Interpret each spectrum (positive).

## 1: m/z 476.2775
81.069	6	C6H9+
95.086	5	C7H11+
98.984	7
104.107	6	C5H14NO+
155.011	6
173.022	6
287.235	7
306.278	8
337.273	100	C19H38NaO3+ (C2H6NO4P lost)
338.278	23
339.289	22	C19H40NaO3+ (C2H4NO4P lost)
361.272	9
417.241	6
460.282	20
461.281	5
476.280	6	precursor
Which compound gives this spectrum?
A weak lead: LPE 16:0, C21H44NO7P, [M+Na]+. This ion alone may not settle the call. (p = 0.51). It comes off at 351 s. Energy setting: 20.

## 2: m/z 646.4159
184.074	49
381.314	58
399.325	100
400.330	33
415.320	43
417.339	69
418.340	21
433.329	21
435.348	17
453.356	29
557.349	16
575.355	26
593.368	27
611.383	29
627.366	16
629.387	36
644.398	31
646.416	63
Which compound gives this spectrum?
Losses from the precursor: NH3 to 629.387, H2O + NH3 to 611.383. It comes off at 351 s. Energy setting: 20.

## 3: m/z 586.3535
355.261	43
357.279	100	C24H37O2+
358.281	25
373.276	47	C24H37O3+
Which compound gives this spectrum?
Likely formula C30H48O10 ([M+NH4]+, ion C30H52NO10+). (p = 0.74). It comes off at 352 s. Energy setting: 20.
Possible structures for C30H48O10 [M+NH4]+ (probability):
CC(CCC(=O)O)C1CCC2C3C(O)CC4CC(OC5OC(C(=O)O)C(O)C(O)C5O)CCC4(C)C3CCC12C (0.18)
hyodeoxycholate 6-O-(beta-glucuronate), CC(CCC(=O)O)C1CCC2C3CC(OC4OC(C(=O)O)C(O)C(O)C4O)C4CC(O)CCC4(C)C3CCC12C (0.14)
chenodeoxycholoyl-24-O-(beta-glucuronate), CC(CCC(=O)OC1OC(C(=O)O)C(O)C(O)C1O)C1CCC2C3C(O)CC4CC(O)CCC4(C)C3CCC12C (0.11)
deoxycholic acid 3-glucuronide, CC(CCC(=O)O)C1CCC2C3CCC4CC(OC5OC(C(=O)O)C(O)C(O)C5O)CCC4(C)C3CC(O)C12C (0.09)
other (0.48)

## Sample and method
Organism or sample type: Homo sapiens
Mass spectrometer: Bruker Impact II QqTOF
Sample: method: HILIC; SeQuant ZIC-pHILIC Column; Bruker Impact II QqTOF; material: serum; clinical group: compensated NAFLD-related cirrhosis; chromatography: HILIC; SeQuant ZIC-pHILIC Column
Title: Cirrhosis-related metabolomics study
Accession: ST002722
